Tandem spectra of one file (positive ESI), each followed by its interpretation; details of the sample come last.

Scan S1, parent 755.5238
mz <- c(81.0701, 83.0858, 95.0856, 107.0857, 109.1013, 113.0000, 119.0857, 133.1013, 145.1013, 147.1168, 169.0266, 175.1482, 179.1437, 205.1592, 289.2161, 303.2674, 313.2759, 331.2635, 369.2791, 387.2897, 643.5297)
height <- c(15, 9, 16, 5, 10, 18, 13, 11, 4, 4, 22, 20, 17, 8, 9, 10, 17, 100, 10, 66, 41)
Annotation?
Tentative formulas, best first: C42H76O9P+, score 0.53. Top candidate: [M+H]+ of C42H75O9P. Assuming C42H76O9P+: peaks explained: 643.5297 C41H71O5+, 387.2897 C25H39O3+, 369.2791 C25H37O2+, 331.2635 C22H35O2+, 303.2674 C21H35O+, 289.2161 C19H29O2+, 205.1592 C14H21O+, 179.1437 C12H19O+, 175.1482 C13H19+, 169.0266 C4H10O5P+, 147.1168 C11H15+, 145.1013 C11H13+, 133.1013 C10H13+, 119.0857 C9H11+, 113.0000 CH6O4P+, 109.1013 C8H13+, 107.0857 C8H11+, 95.0856 C7H11+, 83.0858 C6H11+, 81.0701 C6H9+. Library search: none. Elutes at 6.2 min.

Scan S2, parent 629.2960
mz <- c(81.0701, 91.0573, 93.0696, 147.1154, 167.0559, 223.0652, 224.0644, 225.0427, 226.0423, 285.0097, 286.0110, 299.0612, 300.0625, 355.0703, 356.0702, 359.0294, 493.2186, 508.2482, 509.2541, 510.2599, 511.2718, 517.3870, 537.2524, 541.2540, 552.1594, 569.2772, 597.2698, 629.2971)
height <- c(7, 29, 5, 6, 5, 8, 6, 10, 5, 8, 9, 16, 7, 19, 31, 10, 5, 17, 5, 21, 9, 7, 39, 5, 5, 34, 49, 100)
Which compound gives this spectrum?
Likely formula C35H40N4O7 ([M+H]+, ion C35H41N4O7+). This scan alone may not settle the call. Confidence 0.72. Elutes at 5.8 min.
Chance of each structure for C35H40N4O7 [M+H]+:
  CCc1c(C)c2[nH]c1=Cc1[nH]c(c(C(=O)OC)c1C)C(C(=O)C(=O)OC)=C1NC(=Cc3[nH]c(c(C)c3C)C=2)C(C)C1CCC(=O)O (in silico) (0.09)
  COC(=O)CCC1c2nc(cc3[nH]c(cc4nc(cc5[nH]c(c2C(=O)C(=O)OC)c(C(=O)OC)c5C)C(C)C4C)c(C)c3C)C1C (0.07)
  CCC1c2cc3[nH]c(c(CC(=O)OC)c4nc(cc5[nH]c(cc(n2)C1C)c(C(C)=O)c5C)C(C)C4CCC(=O)O)c(C(=O)O)c3C (0.04)
  none of these (0.80)
Annotated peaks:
  81.0701 C6H9+
  93.0696 C7H9+
  225.0427 C13H7NO3+•
  355.0703 C21H11N2O4+
  508.2482 C33H34NO4+
  510.2599 C28H36N3O6+
  569.2772 C33H37N4O5+
  597.2698 C34H37N4O6+
  629.2971 C35H41N4O7+ precursor

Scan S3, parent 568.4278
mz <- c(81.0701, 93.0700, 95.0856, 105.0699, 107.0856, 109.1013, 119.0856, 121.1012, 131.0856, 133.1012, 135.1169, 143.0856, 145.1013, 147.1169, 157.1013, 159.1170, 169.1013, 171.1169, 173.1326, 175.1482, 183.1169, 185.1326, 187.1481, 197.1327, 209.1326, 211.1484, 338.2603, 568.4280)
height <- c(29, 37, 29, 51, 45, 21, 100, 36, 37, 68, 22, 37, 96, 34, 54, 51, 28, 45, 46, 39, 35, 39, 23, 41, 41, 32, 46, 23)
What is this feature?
By mass alone: 173.1326 C13H17+, 171.1169 C13H15+, 169.1013 C13H13+, 159.1170 C12H15+, 157.1013 C12H13+, 147.1169 C11H15+, 145.1013 C11H13+, 143.0856 C11H11+, 135.1169 C10H15+, 133.1012 C10H13+, 131.0856 C10H11+, 121.1012 C9H13+, 119.0856 C9H11+, 109.1013 C8H13+, 107.0856 C8H11+, 105.0699 C8H9+, 95.0856 C7H11+, 93.0700 C7H9+, 81.0701 C6H9+. Tentative formulas, best first: C36H59NO2P+, score 0.11. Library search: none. Elutes at 6.0 min.

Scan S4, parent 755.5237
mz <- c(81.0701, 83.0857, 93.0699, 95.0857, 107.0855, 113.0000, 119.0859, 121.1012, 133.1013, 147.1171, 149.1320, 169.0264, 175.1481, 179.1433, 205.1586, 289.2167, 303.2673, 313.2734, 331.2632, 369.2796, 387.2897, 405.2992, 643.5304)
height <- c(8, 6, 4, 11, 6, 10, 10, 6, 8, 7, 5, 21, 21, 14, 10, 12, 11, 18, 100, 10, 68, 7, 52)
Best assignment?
Tentative formulas, best first: C42H76O9P+, score 0.54. Top candidate: [M+H]+ of C42H75O9P. Assuming C42H76O9P+: fragment formulas: 643.5304 C41H71O5+, 405.2992 C25H41O4+, 387.2897 C25H39O3+, 369.2796 C25H37O2+, 331.2632 C22H35O2+, 313.2734 C19H37O3+, 303.2673 C21H35O+, 289.2167 C19H29O2+, 205.1586 C14H21O+, 179.1433 C12H19O+, 175.1481 C13H19+, 169.0264 C4H10O5P+, 149.1320 C11H17+, 147.1171 C11H15+, 133.1013 C10H13+, 121.1012 C9H13+, 119.0859 C9H11+, 113.0000 CH6O4P+, 107.0855 C8H11+, 95.0857 C7H11+, 93.0699 C7H9+, 83.0857 C6H11+, 81.0701 C6H9+. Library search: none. Elutes at 5.8 min.

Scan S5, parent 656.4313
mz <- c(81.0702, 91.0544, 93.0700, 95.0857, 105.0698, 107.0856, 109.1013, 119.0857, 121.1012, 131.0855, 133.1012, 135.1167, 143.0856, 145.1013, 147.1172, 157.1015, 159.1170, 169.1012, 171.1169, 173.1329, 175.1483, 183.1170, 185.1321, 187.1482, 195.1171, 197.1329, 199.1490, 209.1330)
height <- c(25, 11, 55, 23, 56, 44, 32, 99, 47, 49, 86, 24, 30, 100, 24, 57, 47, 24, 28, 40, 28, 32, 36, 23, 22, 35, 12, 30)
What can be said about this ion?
By mass alone: 173.1329 C13H17+, 171.1169 C13H15+, 169.1012 C13H13+, 159.1170 C12H15+, 157.1015 C12H13+, 147.1172 C11H15+, 145.1013 C11H13+, 143.0856 C11H11+, 135.1167 C10H15+, 133.1012 C10H13+, 131.0855 C10H11+, 121.1012 C9H13+, 119.0857 C9H11+, 109.1013 C8H13+, 107.0856 C8H11+, 105.0698 C8H9+, 95.0857 C7H11+, 93.0700 C7H9+, 91.0544 C7H7+, 81.0702 C6H9+. Tentative formulas, best first: C42H58NO5+, score 0.47. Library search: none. Elutes at 6.0 min.

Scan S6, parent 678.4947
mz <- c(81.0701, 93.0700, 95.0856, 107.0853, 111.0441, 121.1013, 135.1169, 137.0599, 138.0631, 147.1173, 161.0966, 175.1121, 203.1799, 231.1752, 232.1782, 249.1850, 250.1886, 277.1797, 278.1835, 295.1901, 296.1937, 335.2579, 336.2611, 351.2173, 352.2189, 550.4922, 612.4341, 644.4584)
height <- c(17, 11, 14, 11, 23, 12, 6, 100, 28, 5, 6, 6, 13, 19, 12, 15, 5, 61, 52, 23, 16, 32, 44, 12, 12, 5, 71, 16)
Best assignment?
Likely formula C39H64O8 ([M+NH4]+, ion C39H68NO8+). Confidence 0.78. Elutes at 5.9 min.
Annotated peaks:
  81.0701 C6H9+
  93.0700 C7H9+
  95.0856 C7H11+
  107.0853 C8H11+
  111.0441 C6H7O2+
  121.1013 C9H13+
  135.1169 C10H15+
  137.0599 C8H9O2+
  147.1173 C11H15+
  161.0966 C11H13O+
  175.1121 C12H15O+
  203.1799 C15H23+
  231.1752 C16H23O+
  249.1850 C16H25O2+
  277.1797 C17H25O3+
  295.1901 C17H27O4+
  335.2579 C21H35O3+
  351.2173 C20H31O5+
  352.2189 C27H28+•

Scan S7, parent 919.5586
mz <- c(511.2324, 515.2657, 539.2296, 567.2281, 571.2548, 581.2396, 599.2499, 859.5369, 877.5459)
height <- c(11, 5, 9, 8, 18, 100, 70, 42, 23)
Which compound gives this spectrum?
Tentative composition C55H75N4O8+. Confidence 0.63. Elutes at 5.8 min.
Annotated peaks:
  539.2296 C31H31N4O5+
  571.2548 C32H35N4O6+
  581.2396 C33H33N4O6+
  599.2499 C33H35N4O7+
  859.5369 C53H71N4O6+
  877.5459 C53H73N4O7+

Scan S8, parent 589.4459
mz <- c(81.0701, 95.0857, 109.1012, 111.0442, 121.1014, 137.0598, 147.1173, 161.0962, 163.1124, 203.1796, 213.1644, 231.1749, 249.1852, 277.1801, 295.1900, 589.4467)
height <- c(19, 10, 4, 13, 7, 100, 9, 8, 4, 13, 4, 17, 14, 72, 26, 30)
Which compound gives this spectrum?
Tentative formulas, best first: C36H61O6+, score 0.56. Assuming C36H61O6+: fragments: 295.1900 C17H27O4+, 277.1801 C17H25O3+, 249.1852 C16H25O2+, 231.1749 C16H23O+, 213.1644 C16H21+, 203.1796 C15H23+, 163.1124 C11H15O+, 161.0962 C11H13O+, 147.1173 C11H15+, 137.0598 C8H9O2+, 121.1014 C9H13+, 111.0442 C6H7O2+, 109.1012 C8H13+, 95.0857 C7H11+, 81.0701 C6H9+. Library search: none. Elutes at 6.2 min.

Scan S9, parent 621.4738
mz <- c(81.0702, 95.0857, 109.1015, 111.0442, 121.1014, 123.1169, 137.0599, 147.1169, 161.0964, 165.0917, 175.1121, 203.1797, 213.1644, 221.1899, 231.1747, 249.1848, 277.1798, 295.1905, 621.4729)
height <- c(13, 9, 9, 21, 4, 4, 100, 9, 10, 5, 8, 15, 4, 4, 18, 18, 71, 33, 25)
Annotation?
Tentative composition C37H65O7+. Confidence 0.64. Elutes at 6.2 min.
Annotated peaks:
  81.0702 C6H9+
  95.0857 C7H11+
  109.1015 C8H13+
  111.0442 C6H7O2+
  121.1014 C9H13+
  123.1169 C9H15+
  137.0599 C8H9O2+
  147.1169 C11H15+
  161.0964 C11H13O+
  165.0917 C10H13O2+
  175.1121 C12H15O+
  203.1797 C15H23+
  213.1644 C16H21+
  221.1899 C15H25O+
  231.1747 C16H23O+
  249.1848 C16H25O2+
  277.1798 C17H25O3+
  295.1905 C17H27O4+
  621.4729 C37H65O7+ precursor

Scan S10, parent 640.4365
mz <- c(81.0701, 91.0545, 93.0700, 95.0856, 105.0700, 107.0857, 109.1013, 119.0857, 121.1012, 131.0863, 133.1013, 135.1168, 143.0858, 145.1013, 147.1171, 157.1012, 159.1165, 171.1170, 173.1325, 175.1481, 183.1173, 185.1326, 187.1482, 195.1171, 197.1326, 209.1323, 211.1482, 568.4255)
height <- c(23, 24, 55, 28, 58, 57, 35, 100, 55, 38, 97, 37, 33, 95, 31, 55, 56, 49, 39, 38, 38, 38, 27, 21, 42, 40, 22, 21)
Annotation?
Tentative composition C42H58NO4+. Confidence 0.72. Elutes at 6.0 min.
Annotated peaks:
  81.0701 C6H9+
  91.0545 C7H7+
  93.0700 C7H9+
  95.0856 C7H11+
  105.0700 C8H9+
  107.0857 C8H11+
  109.1013 C8H13+
  119.0857 C9H11+
  121.1012 C9H13+
  131.0863 C10H11+
  133.1013 C10H13+
  135.1168 C10H15+
  143.0858 C11H11+
  145.1013 C11H13+
  147.1171 C11H15+
  157.1012 C12H13+
  159.1165 C12H15+
  171.1170 C13H15+
  173.1325 C13H17+
  175.1481 C13H19+
  183.1173 C14H15+
  185.1326 C14H17+
  187.1482 C14H19+
  195.1171 C15H15+
  197.1326 C15H17+
  209.1323 C16H17+
  211.1482 C16H19+
  568.4255 C40H56O2+•

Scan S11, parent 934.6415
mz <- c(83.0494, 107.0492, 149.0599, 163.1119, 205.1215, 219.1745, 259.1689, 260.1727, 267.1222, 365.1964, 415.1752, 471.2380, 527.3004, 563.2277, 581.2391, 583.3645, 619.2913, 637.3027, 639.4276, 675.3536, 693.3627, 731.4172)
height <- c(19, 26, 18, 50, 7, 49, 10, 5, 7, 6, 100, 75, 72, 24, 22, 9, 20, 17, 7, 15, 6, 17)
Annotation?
[M+NH4]+ of C56H84O10, probably CC(C)(C)c1cc(CCC(=O)OCC(CO)(COC(=O)CCc2cc(C(C)(C)C)c(O)c(C(C)(C)C)c2)COC(=O)CCc2cc(C(C)(C)C)c(O)c(C(C)(C)C)c2)cc(C(C)(C)C)c1O. Confidence 0.75. Elutes at 6.0 min.
Chance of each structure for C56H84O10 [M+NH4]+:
  CC(C)(C)c1cc(CCC(=O)OCC(CO)(COC(=O)CCc2cc(C(C)(C)C)c(O)c(C(C)(C)C)c2)COC(=O)CCc2cc(C(C)(C)C)c(O)c(C(C)(C)C)c2)cc(C(C)(C)C)c1O (0.75)
  none of these (0.25)
Annotated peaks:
  83.0494 C5H7O+
  107.0492 C7H7O+ hydroxybenzyl
  149.0599 C9H9O2+
  163.1119 C11H15O+
  205.1215 C13H17O2+
  219.1745 C15H23O+ (piece *Cc1cc(C(C)(C)C)c(O)c(C(C)(C)C)c1)
  259.1689 C17H23O2+
  267.1222 C14H19O5+
  365.1964 C20H29O6+
  415.1752 C23H27O7+
  471.2380 C27H35O7+
  527.3004 C31H43O7+
  581.2391 C32H37O10+
  583.3645 C35H51O7+
  637.3027 C36H45O10+
  639.4276 C39H59O7+
  693.3627 C40H53O10+

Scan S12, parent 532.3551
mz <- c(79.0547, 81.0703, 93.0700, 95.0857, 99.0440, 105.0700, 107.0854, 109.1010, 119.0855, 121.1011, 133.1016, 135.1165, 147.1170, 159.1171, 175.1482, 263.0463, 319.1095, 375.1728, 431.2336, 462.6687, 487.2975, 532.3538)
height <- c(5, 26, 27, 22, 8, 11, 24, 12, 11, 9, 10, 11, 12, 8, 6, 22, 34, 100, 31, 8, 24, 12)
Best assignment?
Precursor loses C2H7N to 487.2975. By mass alone: 159.1171 C12H15+, 147.1170 C11H15+, 135.1165 C10H15+, 133.1016 C10H13+, 121.1011 C9H13+, 119.0855 C9H11+, 109.1010 C8H13+, 107.0854 C8H11+, 105.0700 C8H9+, 99.0440 C5H7O2+, 95.0857 C7H11+, 93.0700 C7H9+, 81.0703 C6H9+, 79.0547 C6H7+. Tentative formulas, best first: C31H51NO4P+, score 0.19. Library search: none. Elutes at 5.8 min.

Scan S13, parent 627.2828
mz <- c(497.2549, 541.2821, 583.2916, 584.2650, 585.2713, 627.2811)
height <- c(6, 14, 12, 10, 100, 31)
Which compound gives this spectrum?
Likely formula C35H38N4O7 ([M+H]+, ion C35H39N4O7+). Likely class: Tetrapyrroles and derivatives. This scan alone may not settle the call. Confidence 0.82. Elutes at 5.7 min.
Chance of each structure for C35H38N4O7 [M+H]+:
  CCC1c2cc3[nH]c4c(c3C)C(=O)C(O)(C(=O)OC)c4c3nc(cc4[nH]c(cc(n2)C1C)c(C(C)=O)c4C)C(C)C3CCC(=O)O (0.31)
  none of these (0.69)
Annotated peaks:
  541.2821 C32H37N4O4+
  583.2916 C34H39N4O5+
  585.2713 C33H37N4O6+
  627.2811 C35H39N4O7+ precursor

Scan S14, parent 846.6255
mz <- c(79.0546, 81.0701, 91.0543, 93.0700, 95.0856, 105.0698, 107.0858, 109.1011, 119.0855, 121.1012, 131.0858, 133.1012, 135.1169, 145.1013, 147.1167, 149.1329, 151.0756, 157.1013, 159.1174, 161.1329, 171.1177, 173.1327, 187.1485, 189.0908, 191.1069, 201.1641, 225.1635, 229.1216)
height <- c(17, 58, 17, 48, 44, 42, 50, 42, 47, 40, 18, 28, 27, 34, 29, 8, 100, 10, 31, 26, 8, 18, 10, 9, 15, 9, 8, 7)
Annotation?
By mass alone: 173.1327 C13H17+, 171.1177 C13H15+, 161.1329 C12H17+, 159.1174 C12H15+, 157.1013 C12H13+, 149.1329 C11H17+, 147.1167 C11H15+, 145.1013 C11H13+, 135.1169 C10H15+, 133.1012 C10H13+, 131.0858 C10H11+, 121.1012 C9H13+, 119.0855 C9H11+, 109.1011 C8H13+, 107.0858 C8H11+, 105.0698 C8H9+, 95.0856 C7H11+, 93.0700 C7H9+, 91.0543 C7H7+, 81.0701 C6H9+, 79.0546 C6H7+. No formula scored well. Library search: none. Elutes at 6.2 min.

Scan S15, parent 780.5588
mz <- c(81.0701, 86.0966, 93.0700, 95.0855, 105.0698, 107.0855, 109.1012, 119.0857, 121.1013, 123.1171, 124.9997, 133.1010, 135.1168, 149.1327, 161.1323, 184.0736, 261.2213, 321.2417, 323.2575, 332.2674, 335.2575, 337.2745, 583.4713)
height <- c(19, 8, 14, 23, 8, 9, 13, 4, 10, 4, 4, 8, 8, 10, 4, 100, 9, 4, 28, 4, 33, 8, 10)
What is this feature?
Likely formula C44H78NO8P ([M+H]+, ion C44H79NO8P+). Likely class: Glycerophospholipids. This scan alone may not settle the call. Confidence 0.84. Elutes at 6.2 min.
Annotated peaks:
  81.0701 C6H9+
  86.0966 C5H12N+
  93.0700 C7H9+
  95.0855 C7H11+
  105.0698 C8H9+
  107.0855 C8H11+
  109.1012 C8H13+
  119.0857 C9H11+
  121.1013 C9H13+
  123.1171 C9H15+
  124.9997 C2H6O4P+
  133.1010 C10H13+
  135.1168 C10H15+
  149.1327 C11H17+
  161.1323 C12H17+
  184.0736 C5H15NO4P+
  261.2213 C18H29O+
  321.2417 C20H33O3+
  323.2575 C20H35O3+
  335.2575 C21H35O3+
  337.2745 C21H37O3+

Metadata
Organism or sample type: Cucumis melo (melon)
MS platform: Q Exactive
This injection: material: leaves; treatment: co-inoculation Pseudomonas chlororaphis 1606 + Bacillus subtilis triple mutant; time: 5 days
Title: bacterized leaves
